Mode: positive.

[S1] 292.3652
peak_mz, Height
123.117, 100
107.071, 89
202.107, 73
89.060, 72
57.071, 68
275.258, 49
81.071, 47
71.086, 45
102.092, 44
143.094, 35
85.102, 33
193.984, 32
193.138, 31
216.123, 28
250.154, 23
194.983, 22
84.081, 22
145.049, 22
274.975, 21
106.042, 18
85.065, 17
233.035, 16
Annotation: Fragments with one fitting formula: 89.060 C4H9O2+, 85.102 C6H13+, 85.065 C5H9O+, 84.081 C5H10N+, 81.071 C6H9+, 71.086 C5H11+, 57.071 C4H9+. Often a marker: 89.060 (polyethylene glycol unit), 84.081 (lysine or pipecolate immonium); isomers are possible. No formula scored well. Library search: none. Collision energy 25.

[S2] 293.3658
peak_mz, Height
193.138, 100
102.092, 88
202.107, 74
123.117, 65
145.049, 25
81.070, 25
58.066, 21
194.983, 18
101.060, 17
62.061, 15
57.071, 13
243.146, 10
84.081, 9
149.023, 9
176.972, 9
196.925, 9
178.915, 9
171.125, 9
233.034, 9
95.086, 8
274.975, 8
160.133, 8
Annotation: Fragments with one fitting formula: 84.081 C5H10N+, 81.070 C6H9+, 62.061 C2H8NO+, 58.066 C3H8N+, 57.071 C4H9+. No formula scored well. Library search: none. Collision energy 25.

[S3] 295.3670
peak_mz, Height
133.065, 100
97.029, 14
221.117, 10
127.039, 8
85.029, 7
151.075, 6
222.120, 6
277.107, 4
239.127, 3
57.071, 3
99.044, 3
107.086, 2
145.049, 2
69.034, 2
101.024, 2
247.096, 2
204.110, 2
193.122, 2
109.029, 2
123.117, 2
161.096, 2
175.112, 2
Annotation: Fragments with one fitting formula: 85.029 C4H5O2+. No formula scored well. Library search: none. Collision energy 25.

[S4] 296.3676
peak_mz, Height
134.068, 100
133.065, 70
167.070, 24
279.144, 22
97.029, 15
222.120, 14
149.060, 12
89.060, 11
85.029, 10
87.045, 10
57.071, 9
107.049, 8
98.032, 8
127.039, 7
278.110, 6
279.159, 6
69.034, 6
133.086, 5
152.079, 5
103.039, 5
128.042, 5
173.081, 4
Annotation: Fragments with one fitting formula: 89.060 C4H9O2+, 87.045 C4H7O2+, 85.029 C4H5O2+, 69.034 C4H5O+, 57.071 C4H9+. No formula scored well. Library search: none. Collision energy 25.

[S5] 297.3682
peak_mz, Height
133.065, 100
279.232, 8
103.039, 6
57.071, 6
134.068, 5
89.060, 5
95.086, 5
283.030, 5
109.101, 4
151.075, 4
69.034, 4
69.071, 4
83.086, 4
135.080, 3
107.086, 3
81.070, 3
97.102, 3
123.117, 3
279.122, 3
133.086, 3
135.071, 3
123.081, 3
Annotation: Fragments with one fitting formula: 89.060 C4H9O2+, 57.071 C4H9+. No formula scored well. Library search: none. Collision energy 25.

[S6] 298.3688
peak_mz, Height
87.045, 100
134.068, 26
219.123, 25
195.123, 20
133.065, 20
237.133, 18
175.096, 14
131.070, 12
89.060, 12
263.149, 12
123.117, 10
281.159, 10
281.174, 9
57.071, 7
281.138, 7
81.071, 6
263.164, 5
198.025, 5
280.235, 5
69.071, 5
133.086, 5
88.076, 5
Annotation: Fragments with one fitting formula: 89.060 C4H9O2+, 87.045 C4H7O2+, 81.071 C6H9+, 69.071 C5H9+, 57.071 C4H9+. No formula scored well. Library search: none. Collision energy 25.

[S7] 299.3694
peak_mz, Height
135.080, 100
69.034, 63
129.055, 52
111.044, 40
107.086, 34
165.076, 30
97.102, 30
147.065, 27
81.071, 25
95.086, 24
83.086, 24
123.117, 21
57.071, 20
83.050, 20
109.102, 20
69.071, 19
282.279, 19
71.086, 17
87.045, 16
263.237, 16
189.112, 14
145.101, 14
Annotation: Fragments with one fitting formula: 97.102 C7H13+, 95.086 C7H11+, 87.045 C4H7O2+, 83.086 C6H11+, 83.050 C5H7O+, 81.071 C6H9+, 71.086 C5H11+, 69.071 C5H9+, 69.034 C4H5O+, 57.071 C4H9+. No formula scored well. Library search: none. Collision energy 25.

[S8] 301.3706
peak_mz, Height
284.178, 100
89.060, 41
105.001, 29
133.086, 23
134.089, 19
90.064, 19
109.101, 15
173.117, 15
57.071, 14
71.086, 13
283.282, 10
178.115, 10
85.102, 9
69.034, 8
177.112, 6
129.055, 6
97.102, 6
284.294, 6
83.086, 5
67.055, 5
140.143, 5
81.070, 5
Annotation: Fragments with one fitting formula: 97.102 C7H13+, 89.060 C4H9O2+, 85.102 C6H13+, 83.086 C6H11+, 71.086 C5H11+, 69.034 C4H5O+, 67.055 C5H7+, 57.071 C4H9+. Often a marker: 89.060 (polyethylene glycol unit); isomers are possible. No formula scored well. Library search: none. Collision energy 25.

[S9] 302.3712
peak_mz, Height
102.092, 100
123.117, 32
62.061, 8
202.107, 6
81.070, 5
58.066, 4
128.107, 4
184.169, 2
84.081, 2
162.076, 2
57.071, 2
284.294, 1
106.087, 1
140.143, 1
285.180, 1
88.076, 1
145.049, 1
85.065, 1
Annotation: Fragments with one fitting formula: 102.092 C5H12NO+, 81.070 C6H9+, 62.061 C2H8NO+. No formula scored well. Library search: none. Collision energy 25.

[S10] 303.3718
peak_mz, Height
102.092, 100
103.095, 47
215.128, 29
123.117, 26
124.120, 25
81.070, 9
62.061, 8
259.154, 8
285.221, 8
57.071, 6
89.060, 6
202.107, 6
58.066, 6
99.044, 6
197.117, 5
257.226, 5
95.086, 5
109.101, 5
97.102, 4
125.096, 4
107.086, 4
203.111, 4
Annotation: Fragments with one fitting formula: 102.092 C5H12NO+, 99.044 C5H7O2+, 89.060 C4H9O2+, 81.070 C6H9+, 62.061 C2H8NO+, 58.066 C3H8N+, 57.071 C4H9+. No formula scored well. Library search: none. Collision energy 25.

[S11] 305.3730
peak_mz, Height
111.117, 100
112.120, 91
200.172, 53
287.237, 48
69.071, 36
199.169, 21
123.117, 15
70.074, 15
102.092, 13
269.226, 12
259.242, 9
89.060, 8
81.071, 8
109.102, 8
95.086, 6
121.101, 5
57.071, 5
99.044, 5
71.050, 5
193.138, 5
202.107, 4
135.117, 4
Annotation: Fragments with one fitting formula: 102.092 C5H12NO+, 95.086 C7H11+, 89.060 C4H9O2+, 81.071 C6H9+, 69.071 C5H9+, 57.071 C4H9+. No formula scored well. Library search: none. Collision energy 25.

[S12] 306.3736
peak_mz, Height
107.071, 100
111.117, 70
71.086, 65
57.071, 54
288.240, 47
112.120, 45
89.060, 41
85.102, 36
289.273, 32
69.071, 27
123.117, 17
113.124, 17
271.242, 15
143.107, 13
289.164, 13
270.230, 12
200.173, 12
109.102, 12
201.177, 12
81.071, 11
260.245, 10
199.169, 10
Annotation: Fragments with one fitting formula: 89.060 C4H9O2+, 85.102 C6H13+, 81.071 C6H9+, 71.086 C5H11+, 69.071 C5H9+, 57.071 C4H9+. Often a marker: 89.060 (polyethylene glycol unit); isomers are possible. No formula scored well. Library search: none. Collision energy 25.

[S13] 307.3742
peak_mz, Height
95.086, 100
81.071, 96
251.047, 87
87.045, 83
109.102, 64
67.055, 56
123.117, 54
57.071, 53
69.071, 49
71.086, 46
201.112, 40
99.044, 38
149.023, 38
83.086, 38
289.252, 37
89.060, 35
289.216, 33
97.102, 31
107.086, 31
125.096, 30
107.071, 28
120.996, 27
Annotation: Fragments with one fitting formula: 107.086 C8H11+, 107.071 C4H11O3+, 99.044 C5H7O2+, 97.102 C7H13+, 95.086 C7H11+, 89.060 C4H9O2+, 87.045 C4H7O2+, 83.086 C6H11+, 81.071 C6H9+, 71.086 C5H11+, 69.071 C5H9+, 67.055 C5H7+. Often a marker: 89.060 (polyethylene glycol unit); isomers are possible. No formula scored well. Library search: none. Collision energy 25.

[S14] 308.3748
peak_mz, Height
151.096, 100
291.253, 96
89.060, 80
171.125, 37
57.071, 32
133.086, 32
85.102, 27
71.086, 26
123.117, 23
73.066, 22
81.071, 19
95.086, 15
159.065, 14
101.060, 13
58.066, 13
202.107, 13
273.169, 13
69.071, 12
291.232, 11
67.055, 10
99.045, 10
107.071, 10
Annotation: Fragments with one fitting formula: 107.071 C4H11O3+, 101.060 C5H9O2+, 99.045 C5H7O2+, 95.086 C7H11+, 89.060 C4H9O2+, 85.102 C6H13+, 81.071 C6H9+, 73.066 C4H9O+, 71.086 C5H11+, 69.071 C5H9+, 67.055 C5H7+, 58.066 C3H8N+. Often a marker: 89.060 (polyethylene glycol unit); isomers are possible. No formula scored well. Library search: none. Collision energy 25.

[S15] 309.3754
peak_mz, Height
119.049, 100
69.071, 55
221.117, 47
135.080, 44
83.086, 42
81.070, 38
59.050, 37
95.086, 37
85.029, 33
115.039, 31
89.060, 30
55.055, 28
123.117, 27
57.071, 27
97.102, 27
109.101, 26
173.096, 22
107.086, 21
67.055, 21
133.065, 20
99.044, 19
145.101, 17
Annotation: Fragments with one fitting formula: 109.101 C8H13+, 107.086 C8H11+, 99.044 C5H7O2+, 97.102 C7H13+, 95.086 C7H11+, 89.060 C4H9O2+, 85.029 C4H5O2+, 83.086 C6H11+, 81.070 C6H9+, 69.071 C5H9+, 67.055 C5H7+, 59.050 C3H7O+, 57.071 C4H9+. Often a marker: 89.060 (polyethylene glycol unit); isomers are possible. No formula scored well. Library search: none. Collision energy 25.

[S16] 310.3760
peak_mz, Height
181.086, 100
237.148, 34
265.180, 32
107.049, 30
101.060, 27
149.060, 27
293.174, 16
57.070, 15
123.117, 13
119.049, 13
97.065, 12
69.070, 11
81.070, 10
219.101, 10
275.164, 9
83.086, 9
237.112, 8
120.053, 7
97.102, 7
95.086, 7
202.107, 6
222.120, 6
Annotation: Fragments with one fitting formula: 107.049 C7H7O+, 101.060 C5H9O2+, 97.102 C7H13+, 97.065 C6H9O+, 95.086 C7H11+, 83.086 C6H11+, 81.070 C6H9+, 69.070 C5H9+, 57.070 C4H9+. No formula scored well. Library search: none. Collision energy 25.

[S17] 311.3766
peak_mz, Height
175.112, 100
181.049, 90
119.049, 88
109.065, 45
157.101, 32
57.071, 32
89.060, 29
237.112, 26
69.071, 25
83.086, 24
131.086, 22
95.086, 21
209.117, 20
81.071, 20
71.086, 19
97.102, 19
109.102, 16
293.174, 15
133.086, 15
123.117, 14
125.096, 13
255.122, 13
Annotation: Fragments with one fitting formula: 109.102 C8H13+, 109.065 C7H9O+, 97.102 C7H13+, 95.086 C7H11+, 89.060 C4H9O2+, 83.086 C6H11+, 81.071 C6H9+, 71.086 C5H11+, 69.071 C5H9+, 57.071 C4H9+. Often a marker: 89.060 (polyethylene glycol unit); isomers are possible. No formula scored well. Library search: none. Collision energy 25.

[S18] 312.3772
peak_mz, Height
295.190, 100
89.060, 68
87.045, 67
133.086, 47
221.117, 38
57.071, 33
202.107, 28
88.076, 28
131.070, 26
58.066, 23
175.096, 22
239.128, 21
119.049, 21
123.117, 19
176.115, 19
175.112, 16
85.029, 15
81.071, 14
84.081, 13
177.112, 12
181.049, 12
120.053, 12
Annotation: Fragments with one fitting formula: 89.060 C4H9O2+, 88.076 C4H10NO+, 87.045 C4H7O2+, 85.029 C4H5O2+, 84.081 C5H10N+, 81.071 C6H9+, 58.066 C3H8N+, 57.071 C4H9+. Often a marker: 89.060 (polyethylene glycol unit); isomers are possible. No formula scored well. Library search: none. Collision energy 25.

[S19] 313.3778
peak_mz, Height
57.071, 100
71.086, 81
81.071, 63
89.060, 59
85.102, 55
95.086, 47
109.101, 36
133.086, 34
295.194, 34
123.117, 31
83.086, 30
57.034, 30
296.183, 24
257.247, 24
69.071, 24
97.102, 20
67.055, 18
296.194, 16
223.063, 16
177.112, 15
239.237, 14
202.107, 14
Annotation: Fragments with one fitting formula: 109.101 C8H13+, 97.102 C7H13+, 95.086 C7H11+, 89.060 C4H9O2+, 85.102 C6H13+, 83.086 C6H11+, 81.071 C6H9+, 71.086 C5H11+, 69.071 C5H9+, 67.055 C5H7+, 57.071 C4H9+, 57.034 C3H5O+. Often a marker: 89.060 (polyethylene glycol unit); isomers are possible. No formula scored well. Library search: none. Collision energy 25.

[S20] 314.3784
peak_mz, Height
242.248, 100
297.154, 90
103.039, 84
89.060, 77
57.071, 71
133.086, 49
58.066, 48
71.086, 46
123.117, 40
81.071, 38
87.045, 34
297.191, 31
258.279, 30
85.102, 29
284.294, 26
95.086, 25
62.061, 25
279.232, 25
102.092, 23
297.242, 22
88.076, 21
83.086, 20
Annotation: Fragments with one fitting formula: 103.039 C4H7O3+, 102.092 C5H12NO+, 95.086 C7H11+, 89.060 C4H9O2+, 88.076 C4H10NO+, 87.045 C4H7O2+, 85.102 C6H13+, 83.086 C6H11+, 81.071 C6H9+, 71.086 C5H11+, 62.061 C2H8NO+, 58.066 C3H8N+, 57.071 C4H9+. Often a marker: 89.060 (polyethylene glycol unit); isomers are possible. No formula scored well. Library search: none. Collision energy 25.

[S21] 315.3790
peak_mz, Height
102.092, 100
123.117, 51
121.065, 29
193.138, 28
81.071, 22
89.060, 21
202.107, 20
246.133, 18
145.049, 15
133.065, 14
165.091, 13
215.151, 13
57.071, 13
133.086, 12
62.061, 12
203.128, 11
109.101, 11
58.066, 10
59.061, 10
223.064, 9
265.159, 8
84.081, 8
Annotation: Fragments with one fitting formula: 109.101 C8H13+, 102.092 C5H12NO+, 89.060 C4H9O2+, 84.081 C5H10N+, 81.071 C6H9+, 62.061 C2H8NO+, 59.061 C2H7N2+, 58.066 C3H8N+, 57.071 C4H9+. Often a marker: 89.060 (polyethylene glycol unit); isomers are possible. No formula scored well. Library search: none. Collision energy 25.

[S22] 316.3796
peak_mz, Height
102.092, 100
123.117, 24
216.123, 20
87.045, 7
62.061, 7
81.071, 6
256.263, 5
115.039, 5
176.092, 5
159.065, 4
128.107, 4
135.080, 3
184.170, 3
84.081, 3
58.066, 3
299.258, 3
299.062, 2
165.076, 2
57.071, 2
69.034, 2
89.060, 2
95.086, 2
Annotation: Fragments with one fitting formula: 102.092 C5H12NO+, 87.045 C4H7O2+, 81.071 C6H9+, 62.061 C2H8NO+. No formula scored well. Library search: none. Collision energy 25.

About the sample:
Species: Mus musculus
Mass spectrometer: Thermo Q Exactive Plus Orbitrap
Material: liver
Treatment: vehicle (PBS)
Time: 12 weeks
Sample: chromatography: None (Direct infusion); condition: PBS; sample source: Liver
Title: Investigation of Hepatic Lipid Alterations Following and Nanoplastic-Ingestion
